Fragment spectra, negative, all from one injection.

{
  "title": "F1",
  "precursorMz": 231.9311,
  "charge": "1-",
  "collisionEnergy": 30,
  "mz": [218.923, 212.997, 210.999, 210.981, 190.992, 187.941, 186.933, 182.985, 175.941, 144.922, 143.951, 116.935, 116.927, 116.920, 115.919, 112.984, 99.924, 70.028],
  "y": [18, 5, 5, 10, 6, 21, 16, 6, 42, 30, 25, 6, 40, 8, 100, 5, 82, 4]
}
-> Likely inorganic or metal-containing ion. Confidence 0.80. Elutes at 14.9 min.

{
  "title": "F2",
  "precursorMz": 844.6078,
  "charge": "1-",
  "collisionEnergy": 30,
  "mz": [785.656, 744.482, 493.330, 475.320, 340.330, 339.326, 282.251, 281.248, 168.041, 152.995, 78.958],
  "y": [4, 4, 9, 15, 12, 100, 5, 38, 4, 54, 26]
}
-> Ion formula probably C46H87NO10P-. The call may need more than this one scan. Confidence 0.64. Elutes at 14.9 min.
Annotated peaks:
- 744.482 C39H71NO10P- (C7H16 lost)
- 493.330 C25H50O7P-
- 475.320 C25H48O6P-
- 339.326 C22H43O2-
- 281.248 C18H33O2-
- 152.995 C3H6O5P-

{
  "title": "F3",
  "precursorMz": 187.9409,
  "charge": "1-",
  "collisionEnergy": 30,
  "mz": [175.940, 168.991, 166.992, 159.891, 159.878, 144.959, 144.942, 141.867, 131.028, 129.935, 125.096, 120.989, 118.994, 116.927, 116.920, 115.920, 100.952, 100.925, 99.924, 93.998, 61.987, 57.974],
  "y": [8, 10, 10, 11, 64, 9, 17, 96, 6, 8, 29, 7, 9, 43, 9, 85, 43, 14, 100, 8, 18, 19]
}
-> Likely inorganic or metal-containing ion. Confidence 0.80. Elutes at 14.9 min.

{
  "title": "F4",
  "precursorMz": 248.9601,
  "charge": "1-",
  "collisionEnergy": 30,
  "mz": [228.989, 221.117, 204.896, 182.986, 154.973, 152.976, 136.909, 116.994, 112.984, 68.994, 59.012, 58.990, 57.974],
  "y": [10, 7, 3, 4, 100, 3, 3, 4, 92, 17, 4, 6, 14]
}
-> Likely inorganic or metal-containing ion. Confidence 0.80. Elutes at 14.9 min.

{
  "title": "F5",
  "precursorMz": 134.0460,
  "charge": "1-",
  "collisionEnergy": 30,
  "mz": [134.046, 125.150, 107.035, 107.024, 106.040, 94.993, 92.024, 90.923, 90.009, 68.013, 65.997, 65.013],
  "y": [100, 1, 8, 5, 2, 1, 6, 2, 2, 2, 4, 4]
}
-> Neutral losses: HCN to 107.035. Small ions: 107.035 C3H7O4-. Elutes at 15.0 min.

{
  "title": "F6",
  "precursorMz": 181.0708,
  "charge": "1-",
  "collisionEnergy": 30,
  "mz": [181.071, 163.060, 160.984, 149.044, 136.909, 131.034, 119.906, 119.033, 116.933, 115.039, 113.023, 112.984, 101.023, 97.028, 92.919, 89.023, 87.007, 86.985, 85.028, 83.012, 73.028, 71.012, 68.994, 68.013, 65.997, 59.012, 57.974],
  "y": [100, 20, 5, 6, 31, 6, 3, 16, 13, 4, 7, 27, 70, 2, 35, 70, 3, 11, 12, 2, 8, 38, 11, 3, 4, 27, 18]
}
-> The ion is C6H13O6-. Elutes at 15.0 min.

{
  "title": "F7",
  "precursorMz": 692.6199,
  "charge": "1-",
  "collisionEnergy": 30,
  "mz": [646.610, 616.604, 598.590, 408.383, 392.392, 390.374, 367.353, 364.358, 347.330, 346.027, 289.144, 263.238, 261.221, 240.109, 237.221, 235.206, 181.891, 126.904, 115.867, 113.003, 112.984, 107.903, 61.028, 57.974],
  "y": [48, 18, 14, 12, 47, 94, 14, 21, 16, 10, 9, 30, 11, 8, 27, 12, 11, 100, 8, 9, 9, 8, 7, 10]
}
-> The ion is C43H82NO5-. Confidence 1.00. Elutes at 15.1 min.
Annotated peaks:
- 616.604 C41H78NO2- (C2H4O3 lost)
- 408.383 C26H50NO2-
- 390.374 C26H48NO-
- 364.358 C24H46NO-
- 347.330 C24H43O-
- 263.238 C18H31O-
- 261.221 C18H29O-
- 237.221 C16H29O-
- 235.206 C16H27O-

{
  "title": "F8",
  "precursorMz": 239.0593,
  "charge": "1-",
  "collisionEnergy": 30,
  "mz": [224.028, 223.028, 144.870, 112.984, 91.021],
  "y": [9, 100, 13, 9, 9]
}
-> Tentative formulas, best first: C8H15O6S- (33% of fragment height). Elutes at 15.1 min.

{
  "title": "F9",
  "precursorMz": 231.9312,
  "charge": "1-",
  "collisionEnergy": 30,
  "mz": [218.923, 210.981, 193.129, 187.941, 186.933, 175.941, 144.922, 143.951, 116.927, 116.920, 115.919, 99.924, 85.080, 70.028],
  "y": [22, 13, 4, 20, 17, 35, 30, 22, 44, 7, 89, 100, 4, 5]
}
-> Likely inorganic or metal-containing ion. Confidence 0.80. Elutes at 15.1 min.

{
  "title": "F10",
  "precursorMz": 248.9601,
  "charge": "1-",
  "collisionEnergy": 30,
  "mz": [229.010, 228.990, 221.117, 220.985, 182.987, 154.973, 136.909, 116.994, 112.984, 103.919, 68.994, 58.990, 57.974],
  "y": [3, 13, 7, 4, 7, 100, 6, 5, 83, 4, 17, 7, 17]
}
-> Likely inorganic or metal-containing ion. Confidence 0.80. Elutes at 15.1 min.

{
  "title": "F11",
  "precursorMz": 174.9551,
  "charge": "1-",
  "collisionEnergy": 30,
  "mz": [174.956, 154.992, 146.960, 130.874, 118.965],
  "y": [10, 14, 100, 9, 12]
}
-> Likely calcium adduct ion: CaC3H3O6-. Confidence 0.89. Elutes at 15.2 min.

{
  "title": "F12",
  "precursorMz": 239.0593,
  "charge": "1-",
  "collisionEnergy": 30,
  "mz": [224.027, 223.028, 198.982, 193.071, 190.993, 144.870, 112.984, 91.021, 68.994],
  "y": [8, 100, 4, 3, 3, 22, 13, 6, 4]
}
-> Tentative formulas, best first: C8H15O6S- (25% of fragment height). The spectrum may be mixed. Elutes at 15.3 min.

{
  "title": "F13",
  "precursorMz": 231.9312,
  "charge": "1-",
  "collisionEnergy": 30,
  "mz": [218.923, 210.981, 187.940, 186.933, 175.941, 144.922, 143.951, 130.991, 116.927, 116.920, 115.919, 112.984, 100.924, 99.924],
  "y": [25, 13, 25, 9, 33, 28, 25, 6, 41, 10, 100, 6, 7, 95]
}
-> Likely inorganic or metal-containing ion. Confidence 0.80. Elutes at 15.3 min.

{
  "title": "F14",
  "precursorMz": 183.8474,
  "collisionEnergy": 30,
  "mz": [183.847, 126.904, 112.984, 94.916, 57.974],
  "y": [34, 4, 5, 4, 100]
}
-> Likely inorganic or metal-containing ion. Confidence 0.80. Elutes at 15.4 min.

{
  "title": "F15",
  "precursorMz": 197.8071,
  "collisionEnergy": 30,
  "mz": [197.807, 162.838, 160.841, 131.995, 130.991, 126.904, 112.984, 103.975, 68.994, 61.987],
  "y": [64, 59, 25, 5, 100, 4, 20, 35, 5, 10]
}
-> Likely inorganic or metal-containing ion. Confidence 0.80. Elutes at 15.4 min.

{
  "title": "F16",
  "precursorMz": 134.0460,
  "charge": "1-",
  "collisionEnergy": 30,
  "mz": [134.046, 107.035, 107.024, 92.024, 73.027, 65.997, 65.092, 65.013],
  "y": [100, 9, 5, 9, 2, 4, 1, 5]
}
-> Neutral losses: HCN to 107.035. Small ions: 107.035 C3H7O4-. Elutes at 15.4 min.

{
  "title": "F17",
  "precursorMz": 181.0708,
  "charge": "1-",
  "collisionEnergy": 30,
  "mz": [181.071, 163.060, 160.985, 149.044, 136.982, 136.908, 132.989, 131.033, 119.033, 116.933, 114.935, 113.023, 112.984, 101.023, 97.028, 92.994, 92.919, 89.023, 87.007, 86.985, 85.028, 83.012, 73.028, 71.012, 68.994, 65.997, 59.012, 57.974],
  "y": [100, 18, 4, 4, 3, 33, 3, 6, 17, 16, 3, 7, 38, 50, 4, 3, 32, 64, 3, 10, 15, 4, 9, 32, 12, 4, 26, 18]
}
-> The ion is C6H13O6-. Elutes at 15.4 min.

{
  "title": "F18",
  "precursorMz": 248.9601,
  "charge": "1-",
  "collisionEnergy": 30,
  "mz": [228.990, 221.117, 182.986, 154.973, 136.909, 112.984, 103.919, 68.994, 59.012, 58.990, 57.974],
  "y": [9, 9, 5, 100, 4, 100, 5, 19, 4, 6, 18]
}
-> Likely inorganic or metal-containing ion. Confidence 0.80. Elutes at 15.5 min.

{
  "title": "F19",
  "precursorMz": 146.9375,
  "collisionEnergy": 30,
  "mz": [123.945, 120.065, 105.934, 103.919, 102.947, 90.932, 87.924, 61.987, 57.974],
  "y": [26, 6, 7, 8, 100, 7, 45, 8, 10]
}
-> Likely inorganic or metal-containing ion. Confidence 0.80. Elutes at 15.5 min.

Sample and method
Organism or sample type: Homo sapiens
Mass spectrometer: Thermo LTQ XL
Run details: method: reversed phase C18 UPLC, LTQ XL; material: lung tissue; chromatography: Reversed phase; ACQUITY UPLC BEH C18 (50 x 2.1mm,1.7um)
Project: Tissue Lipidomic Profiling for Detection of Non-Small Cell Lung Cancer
